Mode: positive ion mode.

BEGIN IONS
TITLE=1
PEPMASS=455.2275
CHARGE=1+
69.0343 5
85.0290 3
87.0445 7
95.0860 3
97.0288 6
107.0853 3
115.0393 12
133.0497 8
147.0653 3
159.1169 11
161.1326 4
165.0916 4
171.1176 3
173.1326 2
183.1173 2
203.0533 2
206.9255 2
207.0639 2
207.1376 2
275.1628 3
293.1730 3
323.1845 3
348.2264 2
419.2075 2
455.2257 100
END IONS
Best ion formula, uncertain: C23H35O9+. This ion alone may not settle the call. (p = 0.73). tR 5.2 min.
Assigned peaks: 455.2257 C23H35O9+ (precursor); 419.2075 C23H31O7+ (2 H2O lost); 323.1845 C18H27O5+ (C5H8O4 lost); 207.1376 C13H19O2+; 183.1173 C14H15+; 173.1326 C13H17+; 171.1176 C13H15+; 165.0916 C10H13O2+; 161.1326 C12H17+; 159.1169 C12H15+; 147.0653 C6H11O4+; 133.0497 C5H9O4+; 115.0393 C5H7O3+; 107.0853 C8H11+; 97.0288 C5H5O2+; 95.0860 C7H11+; 87.0445 C4H7O2+; 85.0290 C4H5O2+; 69.0343 C4H5O+

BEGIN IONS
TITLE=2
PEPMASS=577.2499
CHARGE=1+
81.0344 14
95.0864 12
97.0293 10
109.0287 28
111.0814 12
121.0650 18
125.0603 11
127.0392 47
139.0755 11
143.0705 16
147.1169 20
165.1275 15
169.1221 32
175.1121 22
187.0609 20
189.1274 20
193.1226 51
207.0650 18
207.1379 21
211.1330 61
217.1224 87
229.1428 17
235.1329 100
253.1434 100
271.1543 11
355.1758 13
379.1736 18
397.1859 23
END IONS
Best ion formula, uncertain: C26H41O14+. (p = 0.82). tR 5.2 min.
Assigned peaks: 397.1859 C20H29O8+ (C6H12O6 lost); 379.1736 C20H27O7+ (C6H14O7 lost); 355.1758 C18H27O7+; 271.1543 C14H23O5+; 253.1434 C14H21O4+; 235.1329 C14H19O3+; 229.1428 C12H21O4+; 217.1224 C14H17O2+; 211.1330 C12H19O3+; 207.1379 C13H19O2+; 207.0650 C11H11O4+; 193.1226 C12H17O2+; 189.1274 C13H17O+; 187.0609 C8H11O5+; 175.1121 C12H15O+; 169.1221 C10H17O2+; 165.1275 C11H17O+; 147.1169 C11H15+; 143.0705 C7H11O3+; 139.0755 C8H11O2+; 125.0603 C7H9O2+; 121.0650 C8H9O+; 111.0814 C7H11O+; 109.0287 C6H5O2+; 97.0293 C5H5O2+; 95.0864 C7H11+; 81.0344 C5H5O+

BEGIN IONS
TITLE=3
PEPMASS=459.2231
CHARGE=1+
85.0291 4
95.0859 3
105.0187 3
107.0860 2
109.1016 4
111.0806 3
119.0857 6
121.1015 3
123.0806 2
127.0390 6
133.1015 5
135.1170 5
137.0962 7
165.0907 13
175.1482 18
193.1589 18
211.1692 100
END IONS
[M+H]+ of C22H34O10; a weak lead is CC1=CC(=O)CC(C)(C)C1CCC(C)OC1OC(COC(=O)CC(=O)O)C(O)C(O)C1O or something close to it. (p = 0.66). tR 5.2 min.
Possible structures for C22H34O10 [M+H]+ (probability): CC1=CC(=O)CC(C)(C)C1CCC(C)OC1OC(COC(=O)CC(=O)O)C(O)C(O)C1O 66%; not listed 34%
Assigned peaks: 211.1692 C13H23O2+; 193.1589 C13H21O+; 175.1482 C13H19+; 165.0907 C10H13O2+; 137.0962 C9H13O+; 135.1170 C10H15+; 133.1015 C10H13+; 119.0857 C9H11+

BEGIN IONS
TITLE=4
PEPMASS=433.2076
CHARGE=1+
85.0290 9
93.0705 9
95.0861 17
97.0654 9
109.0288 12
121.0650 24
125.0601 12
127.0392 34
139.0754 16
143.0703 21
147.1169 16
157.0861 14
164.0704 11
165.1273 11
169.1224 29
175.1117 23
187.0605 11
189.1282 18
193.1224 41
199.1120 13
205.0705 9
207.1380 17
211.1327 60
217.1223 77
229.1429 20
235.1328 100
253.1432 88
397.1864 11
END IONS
C20H33O10+; most likely C20H32O10 as [M+H]+. No structure assigned. (p = 0.78). tR 5.3 min.
Assigned peaks: 397.1864 C20H29O8+ (2 H2O lost); 253.1432 C14H21O4+ (C6H12O6 lost); 235.1328 C14H19O3+ (C6H14O7 lost); 229.1429 C12H21O4+; 217.1223 C14H17O2+; 211.1327 C12H19O3+; 207.1380 C13H19O2+; 205.0705 C8H13O6+; 199.1120 C14H15O+; 193.1224 C12H17O2+; 189.1282 C13H17O+; 187.0605 C8H11O5+; 175.1117 C12H15O+; 169.1224 C10H17O2+; 165.1273 C11H17O+; 157.0861 C8H13O3+; 147.1169 C11H15+; 143.0703 C7H11O3+; 139.0754 C8H11O2+; 125.0601 C7H9O2+; 121.0650 C8H9O+; 109.0288 C6H5O2+; 97.0654 C6H9O+; 95.0861 C7H11+; 93.0705 C7H9+; 85.0290 C4H5O2+

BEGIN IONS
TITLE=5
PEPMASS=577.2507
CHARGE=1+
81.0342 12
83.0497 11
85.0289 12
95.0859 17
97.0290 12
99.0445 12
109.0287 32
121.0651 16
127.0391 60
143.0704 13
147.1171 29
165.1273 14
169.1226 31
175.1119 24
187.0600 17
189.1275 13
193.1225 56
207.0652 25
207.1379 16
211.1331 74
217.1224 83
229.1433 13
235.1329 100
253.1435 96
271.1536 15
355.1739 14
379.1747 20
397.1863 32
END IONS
Best ion formula, uncertain: C26H41O14+. (p = 0.82). tR 5.3 min.
Assigned peaks: 397.1863 C20H29O8+ (C6H12O6 lost); 379.1747 C20H27O7+ (C6H14O7 lost); 355.1739 C18H27O7+; 271.1536 C14H23O5+; 253.1435 C14H21O4+; 235.1329 C14H19O3+; 229.1433 C12H21O4+; 217.1224 C14H17O2+; 211.1331 C12H19O3+; 207.1379 C13H19O2+; 207.0652 C11H11O4+; 193.1225 C12H17O2+; 189.1275 C13H17O+; 187.0600 C8H11O5+; 175.1119 C12H15O+; 169.1226 C10H17O2+; 165.1273 C11H17O+; 147.1171 C11H15+; 143.0704 C7H11O3+; 121.0651 C8H9O+; 109.0287 C6H5O2+; 99.0445 C5H7O2+; 97.0290 C5H5O2+; 95.0859 C7H11+; 85.0289 C4H5O2+; 83.0497 C5H7O+; 81.0342 C5H5O+

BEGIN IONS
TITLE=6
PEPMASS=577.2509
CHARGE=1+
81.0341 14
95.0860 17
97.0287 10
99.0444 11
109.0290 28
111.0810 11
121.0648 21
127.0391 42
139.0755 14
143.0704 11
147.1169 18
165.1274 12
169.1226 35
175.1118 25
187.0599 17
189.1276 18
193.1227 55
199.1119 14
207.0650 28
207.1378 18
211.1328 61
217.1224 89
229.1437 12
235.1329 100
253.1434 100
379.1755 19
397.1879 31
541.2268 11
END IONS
Best ion formula, uncertain: C26H41O14+. (p = 0.82). tR 5.3 min.
Assigned peaks: 541.2268 C26H37O12+ (2 H2O lost); 397.1879 C20H29O8+ (C6H12O6 lost); 379.1755 C20H27O7+ (C6H14O7 lost); 253.1434 C14H21O4+; 235.1329 C14H19O3+; 229.1437 C12H21O4+; 217.1224 C14H17O2+; 211.1328 C12H19O3+; 207.1378 C13H19O2+; 207.0650 C11H11O4+; 199.1119 C14H15O+; 193.1227 C12H17O2+; 189.1276 C13H17O+; 187.0599 C8H11O5+; 175.1118 C12H15O+; 169.1226 C10H17O2+; 165.1274 C11H17O+; 147.1169 C11H15+; 143.0704 C7H11O3+; 139.0755 C8H11O2+; 121.0648 C8H9O+; 111.0810 C7H11O+; 109.0290 C6H5O2+; 99.0444 C5H7O2+; 97.0287 C5H5O2+; 95.0860 C7H11+; 81.0341 C5H5O+

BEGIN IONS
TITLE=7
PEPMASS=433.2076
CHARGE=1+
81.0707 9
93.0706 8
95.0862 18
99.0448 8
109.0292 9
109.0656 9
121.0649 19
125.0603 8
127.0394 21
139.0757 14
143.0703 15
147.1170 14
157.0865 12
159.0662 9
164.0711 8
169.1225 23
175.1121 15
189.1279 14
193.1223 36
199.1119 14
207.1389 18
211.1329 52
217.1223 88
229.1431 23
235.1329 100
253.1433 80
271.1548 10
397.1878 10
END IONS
C20H33O10+; most likely C20H32O10 as [M+H]+. No structure assigned. (p = 0.78). tR 5.3 min.
Assigned peaks: 397.1878 C20H29O8+ (2 H2O lost); 271.1548 C14H23O5+ (C6H10O5 lost); 253.1433 C14H21O4+ (C6H12O6 lost); 235.1329 C14H19O3+ (C6H14O7 lost); 229.1431 C12H21O4+; 217.1223 C14H17O2+; 211.1329 C12H19O3+; 207.1389 C13H19O2+; 199.1119 C14H15O+; 193.1223 C12H17O2+; 189.1279 C13H17O+; 175.1121 C12H15O+; 169.1225 C10H17O2+; 159.0662 C7H11O4+; 157.0865 C8H13O3+; 147.1170 C11H15+; 143.0703 C7H11O3+; 139.0757 C8H11O2+; 125.0603 C7H9O2+; 121.0649 C8H9O+; 109.0656 C7H9O+; 109.0292 C6H5O2+; 99.0448 C5H7O2+; 95.0862 C7H11+; 93.0706 C7H9+; 81.0707 C6H9+

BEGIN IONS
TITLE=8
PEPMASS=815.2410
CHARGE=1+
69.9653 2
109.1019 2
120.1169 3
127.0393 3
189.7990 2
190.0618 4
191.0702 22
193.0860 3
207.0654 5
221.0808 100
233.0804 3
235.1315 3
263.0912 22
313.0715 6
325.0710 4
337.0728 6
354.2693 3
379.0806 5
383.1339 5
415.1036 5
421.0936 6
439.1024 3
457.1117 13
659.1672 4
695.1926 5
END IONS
C39H43O19+; most likely C39H42O19 as [M+H]+. No structure assigned. A better scan would help confirm this. (p = 0.87). tR 5.3 min.
Possible structures for C39H42O19 [M+H]+ (probability): Spinosin 6'''-(E)-sinapoyl ester, COc1cc(C=CC(=O)OCC2OC(OC3C(c4c(OC)cc5oc(-c6ccc(O)cc6)cc(=O)c5c4O)OC(CO)C(O)C3O)C(O)C(O)C2O)cc(OC)c1O 19%; not listed 81%
Assigned peaks: 457.1117 C23H21O10+; 421.0936 C23H17O8+; 415.1036 C21H19O9+; 383.1339 C18H23O9+; 379.0806 C21H15O7+; 313.0715 C17H13O6+; 263.0912 C14H15O5+; 221.0808 C12H13O4+; 207.0654 C11H11O4+; 191.0702 C11H11O3+

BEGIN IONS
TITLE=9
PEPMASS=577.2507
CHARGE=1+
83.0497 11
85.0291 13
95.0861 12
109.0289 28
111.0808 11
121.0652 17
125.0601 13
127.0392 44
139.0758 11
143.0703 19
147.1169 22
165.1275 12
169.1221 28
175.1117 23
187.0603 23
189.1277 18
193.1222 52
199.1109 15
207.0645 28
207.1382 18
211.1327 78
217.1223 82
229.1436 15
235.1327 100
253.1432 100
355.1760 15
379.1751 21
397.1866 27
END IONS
Best ion formula, uncertain: C26H41O14+. (p = 0.82). tR 5.3 min.
Assigned peaks: 397.1866 C20H29O8+ (C6H12O6 lost); 379.1751 C20H27O7+ (C6H14O7 lost); 355.1760 C18H27O7+; 253.1432 C14H21O4+; 235.1327 C14H19O3+; 229.1436 C12H21O4+; 217.1223 C14H17O2+; 211.1327 C12H19O3+; 207.1382 C13H19O2+; 207.0645 C11H11O4+; 199.1109 C14H15O+; 193.1222 C12H17O2+; 189.1277 C13H17O+; 187.0603 C8H11O5+; 175.1117 C12H15O+; 169.1221 C10H17O2+; 165.1275 C11H17O+; 147.1169 C11H15+; 143.0703 C7H11O3+; 139.0758 C8H11O2+; 125.0601 C7H9O2+; 121.0652 C8H9O+; 111.0808 C7H11O+; 109.0289 C6H5O2+; 95.0861 C7H11+; 85.0291 C4H5O2+; 83.0497 C5H7O+

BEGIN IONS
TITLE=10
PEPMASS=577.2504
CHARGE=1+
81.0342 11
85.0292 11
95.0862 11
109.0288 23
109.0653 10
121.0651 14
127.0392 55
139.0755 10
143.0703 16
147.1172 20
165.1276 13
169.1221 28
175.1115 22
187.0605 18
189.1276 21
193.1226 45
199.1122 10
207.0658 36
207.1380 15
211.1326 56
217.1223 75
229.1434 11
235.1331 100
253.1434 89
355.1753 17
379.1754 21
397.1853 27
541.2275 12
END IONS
Best ion formula, uncertain: C26H41O14+. (p = 0.82). tR 5.3 min.
Assigned peaks: 541.2275 C26H37O12+ (2 H2O lost); 397.1853 C20H29O8+ (C6H12O6 lost); 379.1754 C20H27O7+ (C6H14O7 lost); 355.1753 C18H27O7+; 253.1434 C14H21O4+; 235.1331 C14H19O3+; 229.1434 C12H21O4+; 217.1223 C14H17O2+; 211.1326 C12H19O3+; 207.1380 C13H19O2+; 207.0658 C11H11O4+; 199.1122 C14H15O+; 193.1226 C12H17O2+; 189.1276 C13H17O+; 187.0605 C8H11O5+; 175.1115 C12H15O+; 169.1221 C10H17O2+; 165.1276 C11H17O+; 147.1172 C11H15+; 143.0703 C7H11O3+; 139.0755 C8H11O2+; 121.0651 C8H9O+; 109.0653 C7H9O+; 109.0288 C6H5O2+; 95.0862 C7H11+; 85.0292 C4H5O2+; 81.0342 C5H5O+

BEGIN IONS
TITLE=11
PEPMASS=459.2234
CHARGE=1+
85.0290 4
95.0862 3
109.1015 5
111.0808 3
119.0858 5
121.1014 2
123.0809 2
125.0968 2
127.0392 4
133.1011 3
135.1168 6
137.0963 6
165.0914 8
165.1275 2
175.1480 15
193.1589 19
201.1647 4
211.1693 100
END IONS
[M+H]+ of C22H34O10; a weak lead is CC1=CC(=O)CC(C)(C)C1CCC(C)OC1OC(COC(=O)CC(=O)O)C(O)C(O)C1O or something close to it. Likely class: Fatty Acyls. (p = 0.66). tR 5.3 min.
Possible structures for C22H34O10 [M+H]+ (probability): CC1=CC(=O)CC(C)(C)C1CCC(C)OC1OC(COC(=O)CC(=O)O)C(O)C(O)C1O 66%; not listed 34%
Assigned peaks: 211.1693 C13H23O2+; 193.1589 C13H21O+; 175.1480 C13H19+; 165.0914 C10H13O2+; 137.0963 C9H13O+; 135.1168 C10H15+; 119.0858 C9H11+; 109.1015 C8H13+; 85.0290 C4H5O2+

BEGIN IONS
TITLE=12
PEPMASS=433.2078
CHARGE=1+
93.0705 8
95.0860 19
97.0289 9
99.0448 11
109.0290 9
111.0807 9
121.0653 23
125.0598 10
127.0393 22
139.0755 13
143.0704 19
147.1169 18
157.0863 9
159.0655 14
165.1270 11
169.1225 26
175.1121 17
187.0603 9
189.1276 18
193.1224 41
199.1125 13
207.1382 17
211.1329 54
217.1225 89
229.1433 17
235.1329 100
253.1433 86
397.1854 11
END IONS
C20H33O10+; most likely C20H32O10 as [M+H]+. No structure assigned. (p = 0.78). tR 5.3 min.
Assigned peaks: 397.1854 C20H29O8+ (2 H2O lost); 253.1433 C14H21O4+ (C6H12O6 lost); 235.1329 C14H19O3+ (C6H14O7 lost); 229.1433 C12H21O4+; 217.1225 C14H17O2+; 211.1329 C12H19O3+; 207.1382 C13H19O2+; 199.1125 C14H15O+; 193.1224 C12H17O2+; 189.1276 C13H17O+; 187.0603 C8H11O5+; 175.1121 C12H15O+; 169.1225 C10H17O2+; 165.1270 C11H17O+; 159.0655 C7H11O4+; 157.0863 C8H13O3+; 147.1169 C11H15+; 143.0704 C7H11O3+; 139.0755 C8H11O2+; 125.0598 C7H9O2+; 121.0653 C8H9O+; 111.0807 C7H11O+; 109.0290 C6H5O2+; 99.0448 C5H7O2+; 97.0289 C5H5O2+; 95.0860 C7H11+; 93.0705 C7H9+

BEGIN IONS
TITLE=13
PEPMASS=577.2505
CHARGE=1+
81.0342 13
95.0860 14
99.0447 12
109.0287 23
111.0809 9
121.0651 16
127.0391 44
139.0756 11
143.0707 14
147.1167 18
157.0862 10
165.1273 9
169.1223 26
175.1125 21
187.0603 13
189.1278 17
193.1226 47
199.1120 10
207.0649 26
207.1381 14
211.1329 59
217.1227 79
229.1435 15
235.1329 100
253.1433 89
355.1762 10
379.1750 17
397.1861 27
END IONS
Best ion formula, uncertain: C26H41O14+. (p = 0.82). tR 5.3 min.
Assigned peaks: 397.1861 C20H29O8+ (C6H12O6 lost); 379.1750 C20H27O7+ (C6H14O7 lost); 355.1762 C18H27O7+; 253.1433 C14H21O4+; 235.1329 C14H19O3+; 229.1435 C12H21O4+; 217.1227 C14H17O2+; 211.1329 C12H19O3+; 207.1381 C13H19O2+; 207.0649 C11H11O4+; 199.1120 C14H15O+; 193.1226 C12H17O2+; 189.1278 C13H17O+; 187.0603 C8H11O5+; 175.1125 C12H15O+; 169.1223 C10H17O2+; 165.1273 C11H17O+; 157.0862 C8H13O3+; 147.1167 C11H15+; 143.0707 C7H11O3+; 139.0756 C8H11O2+; 121.0651 C8H9O+; 111.0809 C7H11O+; 109.0287 C6H5O2+; 99.0447 C5H7O2+; 95.0860 C7H11+; 81.0342 C5H5O+

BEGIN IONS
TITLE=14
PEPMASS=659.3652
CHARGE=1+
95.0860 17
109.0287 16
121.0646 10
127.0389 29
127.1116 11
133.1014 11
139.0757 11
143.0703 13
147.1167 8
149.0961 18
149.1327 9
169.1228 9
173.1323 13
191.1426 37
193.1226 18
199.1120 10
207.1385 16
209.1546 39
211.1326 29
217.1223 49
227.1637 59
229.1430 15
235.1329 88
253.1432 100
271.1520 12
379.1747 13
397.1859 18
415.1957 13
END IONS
C33H55O13+; most likely C33H54O13 as [M+H]+. No structure assigned. A better scan would help confirm this. (p = 0.71). tR 5.4 min.
Assigned peaks: 415.1957 C20H31O9+; 397.1859 C20H29O8+; 379.1747 C20H27O7+; 253.1432 C14H21O4+; 235.1329 C14H19O3+; 229.1430 C12H21O4+; 227.1637 C13H23O3+; 217.1223 C14H17O2+; 211.1326 C12H19O3+; 209.1546 C13H21O2+; 207.1385 C13H19O2+; 199.1120 C14H15O+; 193.1226 C12H17O2+; 191.1426 C13H19O+; 173.1323 C13H17+; 169.1228 C10H17O2+; 149.1327 C11H17+; 149.0961 C10H13O+; 147.1167 C11H15+; 143.0703 C7H11O3+; 139.0757 C8H11O2+; 133.1014 C10H13+; 127.1116 C8H15O+; 121.0646 C8H9O+; 109.0287 C6H5O2+; 95.0860 C7H11+

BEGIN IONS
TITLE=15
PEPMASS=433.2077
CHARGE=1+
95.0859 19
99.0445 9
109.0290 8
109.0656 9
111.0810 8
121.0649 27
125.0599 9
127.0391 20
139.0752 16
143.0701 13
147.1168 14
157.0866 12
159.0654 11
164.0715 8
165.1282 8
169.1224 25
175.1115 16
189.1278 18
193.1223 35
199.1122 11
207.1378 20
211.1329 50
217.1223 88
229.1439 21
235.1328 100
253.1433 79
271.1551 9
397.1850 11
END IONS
C20H33O10+; most likely C20H32O10 as [M+H]+. No structure assigned. (p = 0.78). tR 5.4 min.
Assigned peaks: 397.1850 C20H29O8+ (2 H2O lost); 271.1551 C14H23O5+ (C6H10O5 lost); 253.1433 C14H21O4+ (C6H12O6 lost); 235.1328 C14H19O3+ (C6H14O7 lost); 229.1439 C12H21O4+; 217.1223 C14H17O2+; 211.1329 C12H19O3+; 207.1378 C13H19O2+; 199.1122 C14H15O+; 193.1223 C12H17O2+; 189.1278 C13H17O+; 175.1115 C12H15O+; 169.1224 C10H17O2+; 165.1282 C11H17O+; 159.0654 C7H11O4+; 157.0866 C8H13O3+; 147.1168 C11H15+; 143.0701 C7H11O3+; 139.0752 C8H11O2+; 125.0599 C7H9O2+; 121.0649 C8H9O+; 111.0810 C7H11O+; 109.0656 C7H9O+; 109.0290 C6H5O2+; 99.0445 C5H7O2+; 95.0859 C7H11+

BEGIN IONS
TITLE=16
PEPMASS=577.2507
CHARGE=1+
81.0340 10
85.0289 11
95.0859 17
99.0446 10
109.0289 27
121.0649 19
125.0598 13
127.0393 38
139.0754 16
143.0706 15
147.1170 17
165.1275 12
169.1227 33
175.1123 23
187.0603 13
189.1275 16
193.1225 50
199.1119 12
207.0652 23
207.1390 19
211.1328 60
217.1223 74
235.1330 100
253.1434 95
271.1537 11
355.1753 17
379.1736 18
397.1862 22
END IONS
Best ion formula, uncertain: C26H41O14+. (p = 0.82). tR 5.4 min.
Assigned peaks: 397.1862 C20H29O8+ (C6H12O6 lost); 379.1736 C20H27O7+ (C6H14O7 lost); 355.1753 C18H27O7+; 271.1537 C14H23O5+; 253.1434 C14H21O4+; 235.1330 C14H19O3+; 217.1223 C14H17O2+; 211.1328 C12H19O3+; 207.1390 C13H19O2+; 207.0652 C11H11O4+; 199.1119 C14H15O+; 193.1225 C12H17O2+; 189.1275 C13H17O+; 187.0603 C8H11O5+; 175.1123 C12H15O+; 169.1227 C10H17O2+; 165.1275 C11H17O+; 147.1170 C11H15+; 143.0706 C7H11O3+; 139.0754 C8H11O2+; 125.0598 C7H9O2+; 121.0649 C8H9O+; 109.0289 C6H5O2+; 99.0446 C5H7O2+; 95.0859 C7H11+; 85.0289 C4H5O2+; 81.0340 C5H5O+

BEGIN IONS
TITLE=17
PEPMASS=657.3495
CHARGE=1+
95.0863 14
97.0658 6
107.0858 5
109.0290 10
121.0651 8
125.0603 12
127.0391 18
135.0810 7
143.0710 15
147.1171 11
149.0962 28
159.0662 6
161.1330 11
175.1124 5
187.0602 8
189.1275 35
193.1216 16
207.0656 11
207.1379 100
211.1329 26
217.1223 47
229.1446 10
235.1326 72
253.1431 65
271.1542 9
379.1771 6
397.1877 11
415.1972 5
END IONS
Best ion formula, uncertain: C33H53O13+. (p = 0.76). tR 5.4 min.
Assigned peaks: 415.1972 C20H31O9+; 397.1877 C20H29O8+; 379.1771 C20H27O7+; 271.1542 C14H23O5+; 253.1431 C14H21O4+; 235.1326 C14H19O3+; 229.1446 C12H21O4+; 217.1223 C14H17O2+; 211.1329 C12H19O3+; 207.1379 C13H19O2+; 207.0656 C11H11O4+; 193.1216 C12H17O2+; 189.1275 C13H17O+; 187.0602 C8H11O5+; 175.1124 C12H15O+; 161.1330 C12H17+; 159.0662 C7H11O4+; 149.0962 C10H13O+; 147.1171 C11H15+; 143.0710 C7H11O3+; 135.0810 C9H11O+; 125.0603 C7H9O2+; 121.0651 C8H9O+; 109.0290 C6H5O2+; 107.0858 C8H11+; 97.0658 C6H9O+; 95.0863 C7H11+

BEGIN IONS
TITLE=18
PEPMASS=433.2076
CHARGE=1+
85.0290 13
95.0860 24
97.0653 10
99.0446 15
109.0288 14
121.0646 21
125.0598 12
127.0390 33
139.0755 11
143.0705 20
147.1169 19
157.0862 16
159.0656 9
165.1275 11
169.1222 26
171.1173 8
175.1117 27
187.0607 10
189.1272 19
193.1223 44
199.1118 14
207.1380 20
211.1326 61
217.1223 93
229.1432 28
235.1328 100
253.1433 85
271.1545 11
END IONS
C20H33O10+; most likely C20H32O10 as [M+H]+. No structure assigned. (p = 0.78). tR 5.4 min.
Assigned peaks: 271.1545 C14H23O5+ (C6H10O5 lost); 253.1433 C14H21O4+ (C6H12O6 lost); 235.1328 C14H19O3+ (C6H14O7 lost); 229.1432 C12H21O4+; 217.1223 C14H17O2+; 211.1326 C12H19O3+; 207.1380 C13H19O2+; 199.1118 C14H15O+; 193.1223 C12H17O2+; 189.1272 C13H17O+; 187.0607 C8H11O5+; 175.1117 C12H15O+; 171.1173 C13H15+; 169.1222 C10H17O2+; 165.1275 C11H17O+; 159.0656 C7H11O4+; 157.0862 C8H13O3+; 147.1169 C11H15+; 143.0705 C7H11O3+; 139.0755 C8H11O2+; 125.0598 C7H9O2+; 121.0646 C8H9O+; 109.0288 C6H5O2+; 99.0446 C5H7O2+; 97.0653 C6H9O+; 95.0860 C7H11+; 85.0290 C4H5O2+

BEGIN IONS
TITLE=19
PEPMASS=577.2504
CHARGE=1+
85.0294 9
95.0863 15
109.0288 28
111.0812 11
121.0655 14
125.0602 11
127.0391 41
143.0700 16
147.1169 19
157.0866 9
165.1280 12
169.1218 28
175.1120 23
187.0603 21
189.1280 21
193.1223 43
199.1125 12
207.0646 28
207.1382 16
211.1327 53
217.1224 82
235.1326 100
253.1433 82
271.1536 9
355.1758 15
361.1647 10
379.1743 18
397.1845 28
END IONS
Best ion formula, uncertain: C26H41O14+. (p = 0.82). tR 5.4 min.
Assigned peaks: 397.1845 C20H29O8+ (C6H12O6 lost); 379.1743 C20H27O7+ (C6H14O7 lost); 355.1758 C18H27O7+; 271.1536 C14H23O5+; 253.1433 C14H21O4+; 235.1326 C14H19O3+; 217.1224 C14H17O2+; 211.1327 C12H19O3+; 207.1382 C13H19O2+; 207.0646 C11H11O4+; 199.1125 C14H15O+; 193.1223 C12H17O2+; 189.1280 C13H17O+; 187.0603 C8H11O5+; 175.1120 C12H15O+; 169.1218 C10H17O2+; 165.1280 C11H17O+; 157.0866 C8H13O3+; 147.1169 C11H15+; 143.0700 C7H11O3+; 125.0602 C7H9O2+; 121.0655 C8H9O+; 111.0812 C7H11O+; 109.0288 C6H5O2+; 95.0863 C7H11+; 85.0294 C4H5O2+

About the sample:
Species: Dischidia major
MS platform: Orbitrap Fusion
Study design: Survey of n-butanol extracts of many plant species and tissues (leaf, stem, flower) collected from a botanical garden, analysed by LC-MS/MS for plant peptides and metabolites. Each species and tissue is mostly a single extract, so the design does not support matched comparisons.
Setting: botanical garden, adult live plants
Material: leaf
Data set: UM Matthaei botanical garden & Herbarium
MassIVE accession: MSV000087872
